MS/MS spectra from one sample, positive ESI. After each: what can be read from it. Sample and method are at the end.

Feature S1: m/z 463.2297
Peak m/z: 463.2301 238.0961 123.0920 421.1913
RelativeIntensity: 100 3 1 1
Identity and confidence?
Ion C20H40KO9+, likely [M+K]+ of C20H40O9; structure open. Likely class: Organooxygen compounds. Another ion of the same compound would help confirm this. Confidence 0.86. Elutes at 3.4 min.

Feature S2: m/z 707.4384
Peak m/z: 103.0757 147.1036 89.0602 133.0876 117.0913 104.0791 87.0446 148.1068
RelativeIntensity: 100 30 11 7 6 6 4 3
assignment: [C5H11O2+] [C7H15O3+] [C4H9O2+] - [C6H13O2+] - - -
What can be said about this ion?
Ion formula probably C32H67O16+. Confidence 0.64. Elutes at 3.4 min.
Possible structures for C32H66O16 [M+H]+ (probability): COCCOCCOCCOCCOCCOCCOCCOCCOCCOCCOCCOCCOCCOCCOCCOC, p=0.46; other, p=0.54

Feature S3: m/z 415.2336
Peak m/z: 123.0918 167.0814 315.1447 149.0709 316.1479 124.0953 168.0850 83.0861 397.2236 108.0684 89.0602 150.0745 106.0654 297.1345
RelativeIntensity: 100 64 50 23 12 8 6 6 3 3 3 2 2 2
assignment: [C7H11N2+] [C8H11N2O2+] [C16H19N4O3+] [C8H9N2O+] - - - [C6H11+] - - - - - -
Identity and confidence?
Ion formula probably C22H31N4O4+. Confidence 0.78. Elutes at 3.4 min.

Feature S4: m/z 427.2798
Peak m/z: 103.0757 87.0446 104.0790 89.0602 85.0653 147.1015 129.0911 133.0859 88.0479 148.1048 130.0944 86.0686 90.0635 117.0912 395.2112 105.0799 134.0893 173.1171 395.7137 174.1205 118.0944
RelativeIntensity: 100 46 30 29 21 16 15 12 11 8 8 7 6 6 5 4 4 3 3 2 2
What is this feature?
Ion C20H41O9+, likely [M+H]+ of C20H40O9; structure open. Likely class: Organooxygen compounds. The selected precursor is its M+2 isotope peak. Confidence 0.81. Elutes at 3.4 min.

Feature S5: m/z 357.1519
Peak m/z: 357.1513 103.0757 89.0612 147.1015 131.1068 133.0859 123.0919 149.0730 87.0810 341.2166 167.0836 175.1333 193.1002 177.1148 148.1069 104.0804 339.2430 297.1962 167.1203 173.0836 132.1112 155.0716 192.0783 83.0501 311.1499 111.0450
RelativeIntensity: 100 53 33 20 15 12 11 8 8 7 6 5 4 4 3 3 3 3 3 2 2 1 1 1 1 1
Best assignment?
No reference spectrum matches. No confident formula. Low-mass fragments fit 89.0612 C4H9O2+. Elutes at 3.4 min.

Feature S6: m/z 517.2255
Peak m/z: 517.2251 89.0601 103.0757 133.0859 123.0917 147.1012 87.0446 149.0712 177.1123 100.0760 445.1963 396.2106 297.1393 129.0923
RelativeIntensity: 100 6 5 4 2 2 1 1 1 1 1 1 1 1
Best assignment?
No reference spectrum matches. No confident formula. Low-mass fragments fit 89.0601 C4H9O2+, 87.0446 C4H7O2+. Elutes at 3.4 min.

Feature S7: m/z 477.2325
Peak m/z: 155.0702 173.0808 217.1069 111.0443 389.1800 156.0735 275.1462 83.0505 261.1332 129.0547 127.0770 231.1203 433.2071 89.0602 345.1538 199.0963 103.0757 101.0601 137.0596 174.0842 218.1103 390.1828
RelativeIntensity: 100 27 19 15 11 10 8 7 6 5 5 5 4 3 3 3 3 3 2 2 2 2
assignment: - [C8H13O4+] [C10H17O5+] [C6H7O2+] [C18H29O9+ (loss of C4H8O2)] - - [C5H7O+] [C12H21O6+] [C6H9O3+] [C7H11O2+] - [C20H33O10+ (loss of C2H4O)] - - - - - - - - -
What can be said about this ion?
Ion C22H37O11+, likely [M+H]+ of C22H36O11; structure open. Confidence 0.78. Elutes at 3.4 min.
Possible structures for C22H36O11 [M+H]+ (probability): O=C1CCCCC(=O)OCCOCCOC(=O)CCCCC(=O)OCCOCCOCCO1 (in silico), p=0.20; other, p=0.80

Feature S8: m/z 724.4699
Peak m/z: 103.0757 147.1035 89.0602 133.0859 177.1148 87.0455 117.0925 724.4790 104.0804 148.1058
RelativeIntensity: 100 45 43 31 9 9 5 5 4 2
assignment: [C5H11O2+] [C7H15O3+] [C4H9O2+] - - [C4H7O2+] [C6H13O2+] [precursor] - -
What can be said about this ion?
Tentatively COCCOCCOCCOCCOCCOCCOCCOCCOCCOCCOCCOCCOCCOCCOCCOC (C32H66O16, [M+NH4]+). This scan alone may not settle the call. Confidence 0.57. Elutes at 3.4 min.
Possible structures for C32H66O16 [M+NH4]+ (probability): COCCOCCOCCOCCOCCOCCOCCOCCOCCOCCOCCOCCOCCOCCOCCOC, p=0.57; other, p=0.43

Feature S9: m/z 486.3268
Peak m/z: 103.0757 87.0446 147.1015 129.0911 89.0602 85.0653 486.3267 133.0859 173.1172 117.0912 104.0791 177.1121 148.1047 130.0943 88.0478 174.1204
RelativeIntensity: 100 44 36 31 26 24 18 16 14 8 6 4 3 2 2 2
assignment: [C5H11O2+] [C4H7O2+] [C7H15O3+] [C7H13O2+] [C4H9O2+] [C5H9O+] [precursor] - [C9H17O3+] [C6H13O2+] - [C8H17O4+] - - - -
What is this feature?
Tentatively C=CCOCCOCCOCCOCCOCCOCCOCCOCCOCCOC (C22H44O10, [M+NH4]+). Likely class: Organooxygen compounds. Confidence 0.61. Elutes at 3.4 min.
Possible structures for C22H44O10 [M+NH4]+ (probability): C=CCOCCOCCOCCOCCOCCOCCOCCOCCOCCOC, p=0.61; other, p=0.39

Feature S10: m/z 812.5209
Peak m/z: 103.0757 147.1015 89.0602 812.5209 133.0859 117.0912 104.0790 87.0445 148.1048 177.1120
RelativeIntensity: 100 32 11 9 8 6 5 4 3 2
assignment: [C5H11O2+] [C7H15O3+] [C4H9O2+] [precursor] - [C6H13O2+] - - - -
Annotation?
Tentatively COCCOCCOCCOCCOCCOCCOCCOCCOCCOCCOCCOCCOCCOCCOCCOCCOCCOC (C36H74O18, [M+NH4]+). Likely class: Organooxygen compounds. Confidence 0.58. Elutes at 3.4 min.
Possible structures for C36H74O18 [M+NH4]+ (probability): COCCOCCOCCOCCOCCOCCOCCOCCOCCOCCOCCOCCOCCOCCOCCOCCOCCOC, p=0.58; COCCOCCOCCOCCOCCOCC(COCCOCCOCCOCCOCCOC)OCCOCCOCCOCCOCCOC, p=0.05; other, p=0.37

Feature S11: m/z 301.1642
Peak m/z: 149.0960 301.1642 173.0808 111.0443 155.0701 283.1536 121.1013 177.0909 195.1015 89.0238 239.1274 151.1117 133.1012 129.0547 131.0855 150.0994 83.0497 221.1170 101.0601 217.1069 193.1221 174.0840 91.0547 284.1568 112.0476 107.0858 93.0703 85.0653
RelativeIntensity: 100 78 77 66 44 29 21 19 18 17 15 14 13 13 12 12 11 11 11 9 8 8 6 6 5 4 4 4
assignment: [C10H13O+] [precursor] [C8H13O4+] [C6H7O2+] - [C15H23O5+ (loss of H2O)] [C9H13+] - [C11H15O3+] [C3H5O3+] [C13H19O4+ (loss of C2H6O2)] [C10H15O+] - [C6H9O3+] [C10H11+] - [C5H7O+] [C13H17O3+ (loss of C2H8O3)] [C5H9O2+] [C10H17O5+ (loss of C5H8O)] [C12H17O2+] - [C7H7+] - - [C8H11+] [C7H9+] -
Best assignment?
Ion formula probably C15H25O6+. Confidence 0.60. Elutes at 3.5 min.

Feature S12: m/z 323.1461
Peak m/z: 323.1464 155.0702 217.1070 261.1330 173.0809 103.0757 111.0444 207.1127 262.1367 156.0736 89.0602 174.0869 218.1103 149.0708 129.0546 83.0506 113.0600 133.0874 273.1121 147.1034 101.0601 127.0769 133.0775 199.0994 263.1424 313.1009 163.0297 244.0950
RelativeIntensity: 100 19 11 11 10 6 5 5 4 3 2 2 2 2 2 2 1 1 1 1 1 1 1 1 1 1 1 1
assignment: [precursor] - - - [C8H13O4+] [C5H11O2+] [C6H7O2+] - - - [C4H9O2+] - - - [C6H9O3+] [C5H7O+] [C6H9O2+] - - [C7H15O3+] [C5H9O2+] [C7H11O2+] - - - - - -
What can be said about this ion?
Ion formula probably C15H24NaO6+. Another ion of the same compound would help confirm this. Confidence 0.70. Elutes at 3.5 min.

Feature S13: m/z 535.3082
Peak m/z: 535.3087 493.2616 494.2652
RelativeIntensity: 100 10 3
assignment: [precursor] [C21H42NaO11+ (loss of C3H6)] -
Annotation?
Tentatively C=CCOCCOCCOCCOCCOCCOCCOCCOCCOCCOCCOC (C24H48O11, [M+Na]+). This scan alone may not settle the call. Confidence 0.52. Elutes at 3.5 min.
Possible structures for C24H48O11 [M+Na]+ (probability): C=CCOCCOCCOCCOCCOCCOCCOCCOCCOCCOCCOC, p=0.52; other, p=0.48

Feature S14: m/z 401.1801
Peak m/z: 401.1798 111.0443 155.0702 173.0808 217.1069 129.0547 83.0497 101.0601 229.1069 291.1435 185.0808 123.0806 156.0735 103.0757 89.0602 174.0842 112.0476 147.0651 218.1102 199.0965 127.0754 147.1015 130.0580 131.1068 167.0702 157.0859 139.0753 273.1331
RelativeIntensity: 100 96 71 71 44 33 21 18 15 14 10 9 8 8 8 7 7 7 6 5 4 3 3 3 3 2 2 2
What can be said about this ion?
Likely magnesium adduct ion: MgC13H33N2O8S+. Confidence 0.63. Elutes at 3.5 min.

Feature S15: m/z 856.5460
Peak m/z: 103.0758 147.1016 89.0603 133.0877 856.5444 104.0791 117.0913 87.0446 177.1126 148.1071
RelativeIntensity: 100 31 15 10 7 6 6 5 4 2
assignment: [C5H11O2+] [C7H15O3+] [C4H9O2+] - [precursor] - [C6H13O2+] [C4H7O2+] - -
Best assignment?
Tentatively COCCOCCOCCOCCOCCOCCOCCOCCOCCOCCOCCOCCOCCOCCOCCOCCOCCOCCOC (C38H78O19, [M+NH4]+). Likely class: Organooxygen compounds. Confidence 0.66. Elutes at 3.5 min.
Possible structures for C38H78O19 [M+NH4]+ (probability): COCCOCCOCCOCCOCCOCCOCCOCCOCCOCCOCCOCCOCCOCCOCCOCCOCCOCCOC, p=0.66; other, p=0.34

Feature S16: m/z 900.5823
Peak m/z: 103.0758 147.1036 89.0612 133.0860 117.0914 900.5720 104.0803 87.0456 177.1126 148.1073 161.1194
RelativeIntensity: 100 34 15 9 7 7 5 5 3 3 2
assignment: [C5H11O2+] [C7H15O3+] [C4H9O2+] - [C6H13O2+] [precursor] - [C4H7O2+] - - -
What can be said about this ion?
Ion C40H86NO20+, likely [M+NH4]+ of C40H82O20; structure open. Confidence 0.80. Elutes at 3.6 min.
Possible structures for C40H82O20 [M+NH4]+ (probability): COCCOCCOCCOCCOCCOCCOCCOCCOCCOCCOCCOCCOCCOCCOCCOCCOCCOCCOCCOC (in silico), p=0.17; other, p=0.83

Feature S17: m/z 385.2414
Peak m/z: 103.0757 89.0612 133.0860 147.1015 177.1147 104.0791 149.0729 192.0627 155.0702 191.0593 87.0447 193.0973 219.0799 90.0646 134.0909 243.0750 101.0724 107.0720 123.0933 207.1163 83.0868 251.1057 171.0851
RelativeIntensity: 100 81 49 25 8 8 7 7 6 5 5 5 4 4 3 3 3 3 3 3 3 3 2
assignment: [C5H11O2+] [C4H9O2+] - [C7H15O3+] - - - - - - [C4H7O2+] - - - - - - - - - - - -
Which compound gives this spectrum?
Tentatively COCCOCCOCCOCCOCCOCCOCCOCCO (C17H36O9, [M+H]+). Confidence 0.52. Elutes at 3.6 min.
Possible structures for C17H36O9 [M+H]+ (probability): COCCOCCOCCOCCOCCOCCOCCOCCO, p=0.52; other, p=0.48

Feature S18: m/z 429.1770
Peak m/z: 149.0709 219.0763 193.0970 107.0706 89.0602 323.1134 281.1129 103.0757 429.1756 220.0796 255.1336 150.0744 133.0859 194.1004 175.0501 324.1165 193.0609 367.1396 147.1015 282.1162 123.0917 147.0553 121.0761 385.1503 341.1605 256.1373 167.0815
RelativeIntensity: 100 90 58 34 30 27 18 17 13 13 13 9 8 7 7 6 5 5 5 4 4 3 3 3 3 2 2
assignment: [C8H9N2O+] [C11H11N2O3+] [C10H13N2O2+] [C4H11O3+] - [C17H15N4O3+] [C13H17N2O5+] [C5H11O2+] [precursor] - [C12H19N2O4+] - - - [C9H7N2O2+] - [C9H9N2O3+] [C19H19N4O4+ (loss of C2H6O2)] [C7H15O3+] - - - - - - - -
What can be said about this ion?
Ion formula probably C21H25N4O6+. Confidence 0.56. Elutes at 3.6 min.
Possible structures for C21H24N4O6 [M+H]+ (probability): Cc1ccc(NC(=O)Nc2ccc(C)c(NC(=O)OCCOCCO)c2)cc1N=C=O (in silico), p=0.14; other, p=0.86

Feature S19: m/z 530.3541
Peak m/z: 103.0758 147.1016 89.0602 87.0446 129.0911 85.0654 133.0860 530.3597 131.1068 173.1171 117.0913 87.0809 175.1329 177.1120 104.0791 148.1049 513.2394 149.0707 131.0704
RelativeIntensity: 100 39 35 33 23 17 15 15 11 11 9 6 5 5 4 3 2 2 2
assignment: [C5H11O2+] [C7H15O3+] [C4H9O2+] [C4H7O2+] [C7H13O2+] [C5H9O+] - [precursor] [C7H15O2+] [C9H17O3+] [C6H13O2+] [C5H11O+] [C9H19O3+] [C8H17O4+] - - - - -
Best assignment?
Tentatively C=CCOCCOCCOCCOCCOCCOCCOCCOCCOCCOCCOC (C24H48O11, [M+NH4]+). Confidence 0.52. Elutes at 3.6 min.
Possible structures for C24H48O11 [M+NH4]+ (probability): C=CCOCCOCCOCCOCCOCCOCCOCCOCCOCCOCCOC, p=0.52; C=COCCCOCCOCCOCCOCCOCCOCCOCCOCCOCCOC, p=0.03; other, p=0.45

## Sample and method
Species: Homo sapiens
Instrument: Q Exactive
Study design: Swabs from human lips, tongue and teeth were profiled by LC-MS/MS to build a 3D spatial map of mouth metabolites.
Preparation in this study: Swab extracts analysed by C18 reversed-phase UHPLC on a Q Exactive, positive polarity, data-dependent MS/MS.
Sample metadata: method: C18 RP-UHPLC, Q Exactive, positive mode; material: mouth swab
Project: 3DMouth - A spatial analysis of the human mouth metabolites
